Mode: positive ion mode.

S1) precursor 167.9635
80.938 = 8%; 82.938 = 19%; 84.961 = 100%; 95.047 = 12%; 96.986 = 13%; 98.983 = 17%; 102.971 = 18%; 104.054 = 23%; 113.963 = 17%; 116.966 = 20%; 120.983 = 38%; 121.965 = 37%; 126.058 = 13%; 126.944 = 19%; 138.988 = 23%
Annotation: Reads as inorganic or metal-containing ion. RT 1.0 min.

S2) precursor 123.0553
78.035 = 10% C5H4N+ (loss of CH3NO); 79.058 = 2%; 80.050 = 76% C5H6N+ (loss of HNCO); 80.940 = 2%; 86.085 = 3%; 96.045 = 19% C5H6NO+ (loss of HCN); 98.938 = 2%; 100.947 = 2%; 105.044 = 2%; 106.040 = 2%; 123.056 = 100% C6H7N2O+ (precursor)
Annotation: Likely Nicotinamide, NC(=O)c1cccnc1 (C6H6N2O, [M+H]+). Class: Pyridines and derivatives. RT 1.0 min.
Chance of each structure for C6H6N2O [M+H]+: Nicotinamide, NC(=O)c1cccnc1 (89%); not listed (11%)

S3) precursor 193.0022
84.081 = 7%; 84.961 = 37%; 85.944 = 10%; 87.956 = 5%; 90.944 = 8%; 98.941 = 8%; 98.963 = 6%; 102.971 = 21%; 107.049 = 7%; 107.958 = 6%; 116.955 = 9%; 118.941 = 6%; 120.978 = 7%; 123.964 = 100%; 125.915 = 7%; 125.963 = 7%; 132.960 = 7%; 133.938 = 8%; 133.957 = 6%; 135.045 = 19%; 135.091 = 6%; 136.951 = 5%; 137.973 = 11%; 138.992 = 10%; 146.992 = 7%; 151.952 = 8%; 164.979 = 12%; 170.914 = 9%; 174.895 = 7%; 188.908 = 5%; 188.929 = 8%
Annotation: Reads as inorganic or metal-containing ion. RT 1.0 min.

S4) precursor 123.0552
77.037 = 2%; 78.033 = 7% C5H4N+ (loss of CH3NO); 80.049 = 61% C5H6N+ (loss of HNCO); 96.045 = 20% C5H6NO+ (loss of HCN); 100.947 = 1%; 106.031 = 2%; 106.051 = 2%; 114.057 = 2%; 123.055 = 100% C6H7N2O+ (precursor)
Annotation: Likely Nicotinamide, NC(=O)c1cccnc1 (C6H6N2O, [M+H]+). Class: Pyridines and derivatives. RT 0.9 min.
Chance of each structure for C6H6N2O [M+H]+: Nicotinamide, NC(=O)c1cccnc1 (89%); not listed (11%)

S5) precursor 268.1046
84.045 = 7% C4H6NO+; 94.039 = 5% C4H4N3+; 105.972 = 7%; 107.053 = 8%; 112.992 = 9%; 118.946 = 6%; 119.033 = 19%; 120.079 = 7%; 121.083 = 9%; 135.115 = 6%; 136.063 = 100% C5H6N5+; 137.045 = 17% C5H5N4O+; 142.970 = 9%; 147.932 = 4%; 152.060 = 9%; 153.040 = 5%; 173.889 = 5%; 176.993 = 6%; 177.011 = 8%; 187.998 = 7%; 206.986 = 5%; 215.039 = 7%; 221.886 = 5%; 245.047 = 4%; 246.925 = 5%; 251.978 = 7%; 268.102 = 16% C10H14N5O4+ (precursor)
Annotation: Tentatively Adenosine, Nc1ncnc2c1ncn2C1OC(CO)C(O)C1O or a related isomer (C10H13N5O4, [M+H]+). Class: Purine nucleosides. RT 0.9 min.
Chance of each structure for C10H13N5O4 [M+H]+: Adenosine, Nc1ncnc2c1ncn2C1OC(CO)C(O)C1O (26%); 2-(6-aminopurin-9-yl)-5-methoxyoxolane-3,4-diol, COC1OC(n2cnc3c(N)ncnc32)C(O)C1O (6%); not listed (68%)

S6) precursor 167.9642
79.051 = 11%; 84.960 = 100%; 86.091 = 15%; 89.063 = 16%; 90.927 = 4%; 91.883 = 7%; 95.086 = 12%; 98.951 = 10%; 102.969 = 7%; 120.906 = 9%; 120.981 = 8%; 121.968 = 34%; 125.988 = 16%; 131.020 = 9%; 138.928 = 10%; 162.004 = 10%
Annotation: Reads as inorganic or metal-containing ion. This scan alone may not settle the call. RT 1.0 min.

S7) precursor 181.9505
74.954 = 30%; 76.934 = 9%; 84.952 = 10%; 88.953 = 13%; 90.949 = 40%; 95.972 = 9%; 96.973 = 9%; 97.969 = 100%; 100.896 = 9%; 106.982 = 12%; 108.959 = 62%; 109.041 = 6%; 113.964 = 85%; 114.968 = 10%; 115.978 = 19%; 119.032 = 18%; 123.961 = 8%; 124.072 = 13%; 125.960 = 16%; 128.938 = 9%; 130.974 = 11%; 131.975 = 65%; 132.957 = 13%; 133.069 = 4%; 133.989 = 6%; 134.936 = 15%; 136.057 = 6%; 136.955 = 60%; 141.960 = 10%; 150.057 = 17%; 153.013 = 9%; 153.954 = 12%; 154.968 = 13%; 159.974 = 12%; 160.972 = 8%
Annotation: Reads as inorganic or metal-containing ion. RT 0.9 min.

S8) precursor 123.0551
78.034 = 10% C5H4N+ (loss of CH3NO); 80.050 = 100% C5H6N+ (loss of HNCO); 96.045 = 14%; 123.055 = 90% C6H7N2O+ (precursor)
Annotation: Likely Nicotinamide, NC(=O)c1cccnc1 (C6H6N2O, [M+H]+). Class: Pyridines and derivatives. RT 1.0 min.
Chance of each structure for C6H6N2O [M+H]+: Nicotinamide, NC(=O)c1cccnc1 (90%); not listed (10%)

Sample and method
Mass spectrometer: maXis
Run type: pooled QC
Project: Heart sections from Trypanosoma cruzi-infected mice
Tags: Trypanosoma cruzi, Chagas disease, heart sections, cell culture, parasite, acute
